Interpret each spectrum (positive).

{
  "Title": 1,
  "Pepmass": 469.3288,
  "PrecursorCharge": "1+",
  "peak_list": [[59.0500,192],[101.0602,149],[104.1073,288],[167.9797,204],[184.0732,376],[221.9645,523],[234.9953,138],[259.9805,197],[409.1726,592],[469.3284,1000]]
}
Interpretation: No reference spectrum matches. Formula: undetermined. Low-mass fragments fit 104.1073 C5H14NO+, 101.0602 C5H9O2+, 59.0500 C3H7O+. Possible markers: 104.1073 (choline). tR 1029 s.

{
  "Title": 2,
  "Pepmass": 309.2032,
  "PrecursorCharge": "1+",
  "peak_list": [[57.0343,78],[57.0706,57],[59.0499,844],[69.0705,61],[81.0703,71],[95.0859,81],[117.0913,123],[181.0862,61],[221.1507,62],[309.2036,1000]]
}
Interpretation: Ion C16H30NaO4+, likely [M+Na]+ of C16H30O4; structure open. (p = 0.81). tR 1045 s.
Peaks:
- m/z 309.2036 C16H30NaO4+ precursor
- m/z 117.0913 C6H13O2+
- m/z 95.0859 C7H11+
- m/z 81.0703 C6H9+
- m/z 69.0705 C5H9+
- m/z 59.0499 C3H7O+
- m/z 57.0706 C4H9+
- m/z 57.0343 C3H5O+
Possible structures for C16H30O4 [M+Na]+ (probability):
- 0.15 3-butanoyloxydodecanoic acid, CCCCCCCCCC(CC(=O)O)OC(=O)CCC
- 0.03 CCCCCCCCCCC(OC(=O)CCC)C(=O)O (in silico)
- 0.82 something else

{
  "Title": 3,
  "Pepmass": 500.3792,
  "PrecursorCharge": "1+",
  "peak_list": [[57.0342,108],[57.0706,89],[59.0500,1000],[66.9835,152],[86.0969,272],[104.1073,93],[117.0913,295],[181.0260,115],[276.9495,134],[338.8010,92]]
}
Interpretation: Tentative composition C24H54NO9+. Likely class: Organooxygen compounds. (p = 0.75). tR 1037 s.
Peaks:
- m/z 117.0913 C6H13O2+
- m/z 59.0500 C3H7O+
- m/z 57.0706 C4H9+
- m/z 57.0342 C3H5O+

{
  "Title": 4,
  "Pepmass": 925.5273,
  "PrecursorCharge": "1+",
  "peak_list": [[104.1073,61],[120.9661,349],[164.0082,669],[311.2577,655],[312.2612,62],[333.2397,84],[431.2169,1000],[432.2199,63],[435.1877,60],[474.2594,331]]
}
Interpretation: A weak lead: LPE 16:1, C21H42NO7P, [2M+Na]+. Another ion of the same compound would help confirm this. (p = 0.61). tR 1048 s.
Peaks:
- m/z 474.2594 C21H42NNaO7P+
- m/z 164.0082 C2H8NNaO4P+
- m/z 104.1073 C5H14NO+

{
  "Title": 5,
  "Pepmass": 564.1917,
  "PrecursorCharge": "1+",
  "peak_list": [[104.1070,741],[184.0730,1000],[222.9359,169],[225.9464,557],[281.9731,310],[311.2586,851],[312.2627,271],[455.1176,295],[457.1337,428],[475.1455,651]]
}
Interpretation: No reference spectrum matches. Formula: undetermined. Low-mass fragments fit 104.1070 C5H14NO+. Possible markers: 104.1070 (choline). tR 1039 s.

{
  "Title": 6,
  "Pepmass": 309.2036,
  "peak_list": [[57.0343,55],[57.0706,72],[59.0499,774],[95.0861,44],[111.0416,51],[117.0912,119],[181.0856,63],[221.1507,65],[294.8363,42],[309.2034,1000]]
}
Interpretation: [M+Na]+ of C16H30O4; best candidate, uncertain: 2,2,4-Trimethyl-1,3-pentadienol diisobutyrate, CC(C)C(=O)OCC(C)(C)C(OC(=O)C(C)C)C(C)C. (p = 0.51). tR 1030 s.
Peaks:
- m/z 309.2034 C16H30NaO4+ precursor
- m/z 117.0912 C6H13O2+
- m/z 111.0416 C4H8NaO2+
- m/z 95.0861 C7H11+
- m/z 59.0499 C3H7O+
- m/z 57.0706 C4H9+
- m/z 57.0343 C3H5O+
Possible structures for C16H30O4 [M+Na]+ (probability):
- 0.51 2,2,4-Trimethyl-1,3-pentadienol diisobutyrate, CC(C)C(=O)OCC(C)(C)C(OC(=O)C(C)C)C(C)C
- 0.49 something else

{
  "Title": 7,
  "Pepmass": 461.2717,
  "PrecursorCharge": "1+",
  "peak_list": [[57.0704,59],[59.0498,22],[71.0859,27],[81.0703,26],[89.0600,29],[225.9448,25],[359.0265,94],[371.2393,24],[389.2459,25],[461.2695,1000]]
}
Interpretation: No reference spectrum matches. Formula: undetermined. Low-mass fragments fit 89.0600 C4H9O2+, 81.0703 C6H9+, 71.0859 C5H11+, 59.0498 C3H7O+, 57.0704 C4H9+. Possible markers: 89.0600 (polyethylene glycol unit). tR 1038 s.

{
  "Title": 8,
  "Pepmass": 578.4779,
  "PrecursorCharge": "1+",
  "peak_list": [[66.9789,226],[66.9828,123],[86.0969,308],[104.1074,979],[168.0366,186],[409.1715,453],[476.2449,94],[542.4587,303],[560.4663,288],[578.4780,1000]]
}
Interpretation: Tentative composition C35H64NO5+. (p = 0.60). tR 1030 s.
Peaks:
- m/z 578.4780 C35H64NO5+ precursor
- m/z 542.4587 C35H60NO3+ loss of 2 H2O
- m/z 104.1074 C5H14NO+
- m/z 86.0969 C5H12N+

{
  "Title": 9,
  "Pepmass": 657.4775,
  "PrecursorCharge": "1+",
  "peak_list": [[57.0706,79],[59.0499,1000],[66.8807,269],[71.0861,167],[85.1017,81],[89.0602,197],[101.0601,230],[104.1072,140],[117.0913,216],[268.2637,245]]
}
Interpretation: [M+H]+ of C33H68O12; best candidate, uncertain: PPG (11), CC(O)COC(C)COC(C)COC(C)COC(C)COC(C)COC(C)COC(C)COC(C)COC(C)COC(C)CO. Likely class: Organooxygen compounds. (p = 0.66). tR 1038 s.
Peaks:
- m/z 117.0913 C6H13O2+
- m/z 101.0601 C5H9O2+
- m/z 89.0602 C4H9O2+
- m/z 85.1017 C6H13+
- m/z 71.0861 C5H11+
- m/z 59.0499 C3H7O+
- m/z 57.0706 C4H9+
Possible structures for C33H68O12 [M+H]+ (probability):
- 0.66 PPG (11), CC(O)COC(C)COC(C)COC(C)COC(C)COC(C)COC(C)COC(C)COC(C)COC(C)COC(C)CO
- 0.34 something else

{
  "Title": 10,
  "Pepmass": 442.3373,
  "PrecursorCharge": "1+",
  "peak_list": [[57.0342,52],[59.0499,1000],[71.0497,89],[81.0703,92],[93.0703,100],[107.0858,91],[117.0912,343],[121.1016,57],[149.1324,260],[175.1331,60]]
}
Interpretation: Likely PPG (7), CC(O)COC(C)COC(C)COC(C)COC(C)COC(C)COC(C)CO or a close isomer (C21H44O8, [M+NH4]+). Likely class: Organooxygen compounds. (p = 0.88). tR 1037 s.
Peaks:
- m/z 175.1331 C9H19O3+
- m/z 149.1324 C11H17+
- m/z 121.1016 C9H13+
- m/z 117.0912 C6H13O2+
- m/z 107.0858 C8H11+
- m/z 93.0703 C7H9+
- m/z 81.0703 C6H9+
- m/z 71.0497 C4H7O+
- m/z 59.0499 C3H7O+
- m/z 57.0342 C3H5O+
Possible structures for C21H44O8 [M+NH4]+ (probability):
- 0.32 PPG (7), CC(O)COC(C)COC(C)COC(C)COC(C)COC(C)COC(C)CO
- 0.06 CC(O)COCC(C)OCC(C)OCC(C)OCC(C)OCC(C)OCC(C)O
- 0.62 something else

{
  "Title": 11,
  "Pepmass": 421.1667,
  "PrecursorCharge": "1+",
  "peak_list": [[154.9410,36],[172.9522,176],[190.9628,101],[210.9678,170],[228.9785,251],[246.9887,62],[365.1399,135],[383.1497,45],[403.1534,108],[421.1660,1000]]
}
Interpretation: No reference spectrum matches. Formula: undetermined. tR 1032 s.

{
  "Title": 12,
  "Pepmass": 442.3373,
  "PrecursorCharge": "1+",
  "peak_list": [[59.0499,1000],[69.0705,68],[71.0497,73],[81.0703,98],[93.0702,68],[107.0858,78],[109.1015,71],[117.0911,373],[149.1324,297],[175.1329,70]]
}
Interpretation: Likely PPG (7), CC(O)COC(C)COC(C)COC(C)COC(C)COC(C)COC(C)CO or a close isomer (C21H44O8, [M+NH4]+). Likely class: Organooxygen compounds. (p = 0.86). tR 1043 s.
Peaks:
- m/z 175.1329 C9H19O3+
- m/z 149.1324 C11H17+
- m/z 117.0911 C6H13O2+
- m/z 109.1015 C8H13+
- m/z 107.0858 C8H11+
- m/z 93.0702 C7H9+
- m/z 81.0703 C6H9+
- m/z 71.0497 C4H7O+
- m/z 69.0705 C5H9+
- m/z 59.0499 C3H7O+
Possible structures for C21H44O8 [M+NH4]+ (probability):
- 0.32 PPG (7), CC(O)COC(C)COC(C)COC(C)COC(C)COC(C)COC(C)CO
- 0.06 CC(O)COCC(C)OCC(C)OCC(C)OCC(C)OCC(C)OCC(C)O
- 0.62 something else

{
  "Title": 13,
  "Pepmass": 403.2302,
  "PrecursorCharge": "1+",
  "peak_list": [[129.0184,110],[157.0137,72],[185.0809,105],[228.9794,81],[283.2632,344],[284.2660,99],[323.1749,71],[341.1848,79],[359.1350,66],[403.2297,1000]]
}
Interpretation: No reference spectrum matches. Formula: undetermined. Low-mass fragments fit 157.0137 C6H5O5+. tR 1046 s.

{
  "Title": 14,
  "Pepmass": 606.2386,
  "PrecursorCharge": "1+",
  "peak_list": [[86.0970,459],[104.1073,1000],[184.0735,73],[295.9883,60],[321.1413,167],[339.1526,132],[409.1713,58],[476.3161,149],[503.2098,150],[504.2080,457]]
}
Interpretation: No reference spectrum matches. Formula: undetermined. Low-mass fragments fit 104.1073 C5H14NO+, 86.0970 C5H12N+. Possible markers: 104.1073 (choline). tR 1039 s.

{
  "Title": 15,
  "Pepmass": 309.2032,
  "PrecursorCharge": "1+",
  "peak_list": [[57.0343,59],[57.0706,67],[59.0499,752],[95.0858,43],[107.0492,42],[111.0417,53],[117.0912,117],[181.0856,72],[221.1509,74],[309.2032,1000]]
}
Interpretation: [M+Na]+ of C16H30O4; best candidate, uncertain: 2,2,4-Trimethyl-1,3-pentadienol diisobutyrate, CC(C)C(=O)OCC(C)(C)C(OC(=O)C(C)C)C(C)C. (p = 0.51). tR 1039 s.
Peaks:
- m/z 309.2032 C16H30NaO4+ precursor
- m/z 221.1509 C12H22NaO2+ loss of C4H8O2
- m/z 117.0912 C6H13O2+
- m/z 111.0417 C4H8NaO2+
- m/z 107.0492 C7H7O+
- m/z 95.0858 C7H11+
- m/z 59.0499 C3H7O+
- m/z 57.0706 C4H9+
- m/z 57.0343 C3H5O+
Possible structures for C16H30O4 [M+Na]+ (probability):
- 0.51 2,2,4-Trimethyl-1,3-pentadienol diisobutyrate, CC(C)C(=O)OCC(C)(C)C(OC(=O)C(C)C)C(C)C
- 0.49 something else

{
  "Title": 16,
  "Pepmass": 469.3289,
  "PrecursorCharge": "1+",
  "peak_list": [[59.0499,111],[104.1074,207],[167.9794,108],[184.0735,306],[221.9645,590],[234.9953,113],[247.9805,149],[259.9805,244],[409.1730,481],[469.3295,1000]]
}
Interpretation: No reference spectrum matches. Formula: undetermined. Low-mass fragments fit 104.1074 C5H14NO+, 59.0499 C3H7O+. Possible markers: 104.1074 (choline). tR 1035 s.

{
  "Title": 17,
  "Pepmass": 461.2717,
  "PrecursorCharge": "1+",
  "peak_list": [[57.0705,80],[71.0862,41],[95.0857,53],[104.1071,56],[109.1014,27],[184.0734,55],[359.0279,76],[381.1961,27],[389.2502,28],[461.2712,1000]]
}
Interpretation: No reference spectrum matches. Formula: undetermined. Low-mass fragments fit 109.1014 C8H13+, 104.1071 C5H14NO+, 95.0857 C7H11+, 71.0862 C5H11+, 57.0705 C4H9+. Possible markers: 104.1071 (choline). tR 1031 s.

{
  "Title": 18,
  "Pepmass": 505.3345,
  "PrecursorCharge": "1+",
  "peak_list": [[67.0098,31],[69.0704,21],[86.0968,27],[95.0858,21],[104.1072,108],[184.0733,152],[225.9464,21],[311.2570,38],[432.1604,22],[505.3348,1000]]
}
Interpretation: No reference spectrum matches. Formula: undetermined. Low-mass fragments fit 104.1072 C5H14NO+, 95.0858 C7H11+, 86.0968 C5H12N+, 69.0704 C5H9+. Possible markers: 104.1072 (choline). tR 1040 s.

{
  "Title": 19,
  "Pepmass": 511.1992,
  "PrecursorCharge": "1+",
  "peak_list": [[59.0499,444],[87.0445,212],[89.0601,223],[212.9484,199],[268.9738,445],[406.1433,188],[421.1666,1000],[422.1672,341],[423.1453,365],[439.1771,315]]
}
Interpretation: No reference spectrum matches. Formula: undetermined. Low-mass fragments fit 89.0601 C4H9O2+, 87.0445 C4H7O2+, 59.0499 C3H7O+. Possible markers: 89.0601 (polyethylene glycol unit). tR 1035 s.

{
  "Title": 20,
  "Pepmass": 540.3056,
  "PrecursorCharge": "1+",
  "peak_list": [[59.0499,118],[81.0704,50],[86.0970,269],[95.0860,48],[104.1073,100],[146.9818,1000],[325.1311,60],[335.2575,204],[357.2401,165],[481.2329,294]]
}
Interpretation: A weak lead: LPC 18:3, C26H48NO7P, [M+Na]+. (p = 0.68). tR 1046 s.
Peaks:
- m/z 481.2329 C23H39NaO7P+ loss of C3H9N
- m/z 335.2575 C19H36NaO3+
- m/z 146.9818 C2H5NaO4P+
- m/z 104.1073 C5H14NO+
- m/z 95.0860 C7H11+
- m/z 86.0970 C5H12N+
- m/z 81.0704 C6H9+
- m/z 59.0499 C3H7O+

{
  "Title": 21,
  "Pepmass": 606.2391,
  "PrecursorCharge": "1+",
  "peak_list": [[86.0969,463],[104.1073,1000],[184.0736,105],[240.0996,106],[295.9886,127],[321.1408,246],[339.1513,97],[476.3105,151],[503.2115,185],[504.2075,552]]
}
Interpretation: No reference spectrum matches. Formula: undetermined. Low-mass fragments fit 104.1073 C5H14NO+, 86.0969 C5H12N+. Possible markers: 104.1073 (choline). tR 1033 s.

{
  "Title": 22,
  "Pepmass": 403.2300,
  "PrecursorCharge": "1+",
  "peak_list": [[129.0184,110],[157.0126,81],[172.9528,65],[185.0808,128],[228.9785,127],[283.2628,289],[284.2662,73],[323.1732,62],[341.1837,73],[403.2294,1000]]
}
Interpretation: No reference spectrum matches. Formula: undetermined. tR 1040 s.

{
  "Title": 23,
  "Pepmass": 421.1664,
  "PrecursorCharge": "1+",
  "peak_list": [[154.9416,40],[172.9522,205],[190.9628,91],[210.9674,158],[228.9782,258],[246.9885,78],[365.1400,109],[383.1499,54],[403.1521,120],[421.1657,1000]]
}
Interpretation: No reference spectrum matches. Formula: undetermined. tR 1038 s.

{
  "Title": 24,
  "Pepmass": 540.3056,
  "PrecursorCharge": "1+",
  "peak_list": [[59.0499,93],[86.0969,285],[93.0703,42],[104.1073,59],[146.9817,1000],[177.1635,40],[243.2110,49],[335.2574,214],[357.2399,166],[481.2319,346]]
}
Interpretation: A weak lead: LPC 18:3, C26H48NO7P, [M+Na]+. (p = 0.68). tR 1040 s.
Peaks:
- m/z 481.2319 C23H39NaO7P+ loss of C3H9N
- m/z 335.2574 C19H36NaO3+
- m/z 243.2110 C18H27+
- m/z 146.9817 C2H5NaO4P+
- m/z 104.1073 C5H14NO+
- m/z 93.0703 C7H9+
- m/z 86.0969 C5H12N+
- m/z 59.0499 C3H7O+

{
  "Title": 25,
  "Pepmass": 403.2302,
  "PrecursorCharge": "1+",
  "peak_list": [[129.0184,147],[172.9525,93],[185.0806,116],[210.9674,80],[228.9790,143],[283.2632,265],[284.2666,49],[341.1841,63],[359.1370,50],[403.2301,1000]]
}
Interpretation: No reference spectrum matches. Formula: undetermined. tR 1034 s.

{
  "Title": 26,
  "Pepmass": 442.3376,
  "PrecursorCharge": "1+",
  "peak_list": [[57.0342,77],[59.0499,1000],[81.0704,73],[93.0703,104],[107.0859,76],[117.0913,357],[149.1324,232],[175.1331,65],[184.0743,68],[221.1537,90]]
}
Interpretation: Likely PPG (7), CC(O)COC(C)COC(C)COC(C)COC(C)COC(C)COC(C)CO or a close isomer (C21H44O8, [M+NH4]+). Likely class: Organooxygen compounds. (p = 0.88). tR 1031 s.
Peaks:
- m/z 221.1537 C14H21O2+
- m/z 175.1331 C9H19O3+
- m/z 149.1324 C11H17+
- m/z 117.0913 C6H13O2+
- m/z 107.0859 C8H11+
- m/z 93.0703 C7H9+
- m/z 81.0704 C6H9+
- m/z 59.0499 C3H7O+
- m/z 57.0342 C3H5O+
Possible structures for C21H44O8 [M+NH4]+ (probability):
- 0.32 PPG (7), CC(O)COC(C)COC(C)COC(C)COC(C)COC(C)COC(C)CO
- 0.06 CC(O)COCC(C)OCC(C)OCC(C)OCC(C)OCC(C)OCC(C)O
- 0.62 something else

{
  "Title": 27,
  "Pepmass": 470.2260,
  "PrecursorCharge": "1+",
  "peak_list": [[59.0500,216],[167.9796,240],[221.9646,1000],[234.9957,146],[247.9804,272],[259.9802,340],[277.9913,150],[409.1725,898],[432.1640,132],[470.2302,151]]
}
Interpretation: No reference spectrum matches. Formula: undetermined. Low-mass fragments fit 59.0500 C3H7O+. tR 1034 s.

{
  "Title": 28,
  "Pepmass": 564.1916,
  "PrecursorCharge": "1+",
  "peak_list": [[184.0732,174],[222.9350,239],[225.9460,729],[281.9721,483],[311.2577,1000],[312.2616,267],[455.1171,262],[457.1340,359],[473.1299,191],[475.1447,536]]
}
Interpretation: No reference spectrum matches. Formula: undetermined. Neutral losses: C3H9NO2 to 473.1299. tR 1045 s.

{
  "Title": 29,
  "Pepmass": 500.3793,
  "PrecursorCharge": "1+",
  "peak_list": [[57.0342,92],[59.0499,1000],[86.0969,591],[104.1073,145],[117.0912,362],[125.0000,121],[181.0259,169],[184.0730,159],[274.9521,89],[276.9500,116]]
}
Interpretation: Tentative composition C24H54NO9+. (p = 0.79). tR 1031 s.
Peaks:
- m/z 184.0730 C9H12O4+•
- m/z 117.0912 C6H13O2+
- m/z 59.0499 C3H7O+
- m/z 57.0342 C3H5O+

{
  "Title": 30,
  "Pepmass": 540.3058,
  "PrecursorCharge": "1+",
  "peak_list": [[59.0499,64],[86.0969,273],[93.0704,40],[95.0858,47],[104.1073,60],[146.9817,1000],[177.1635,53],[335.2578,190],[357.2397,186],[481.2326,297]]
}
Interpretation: A weak lead: LPC 18:3, C26H48NO7P, [M+Na]+. (p = 0.63). tR 1035 s.
Peaks:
- m/z 481.2326 C23H39NaO7P+ loss of C3H9N
- m/z 177.1635 C13H21+
- m/z 146.9817 C2H5NaO4P+
- m/z 104.1073 C5H14NO+
- m/z 95.0858 C7H11+
- m/z 93.0704 C7H9+
- m/z 86.0969 C5H12N+
- m/z 59.0499 C3H7O+

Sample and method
Sample origin: Bathymodiolus azoricus
Mass spectrometer: Q Exactive
Preparation in this study: Gill tissue extracted for lipids and secondary metabolites; LC-MS/MS on a Q Exactive.
Material: gill tissue
Data set: Bathymodiolus comp
MassIVE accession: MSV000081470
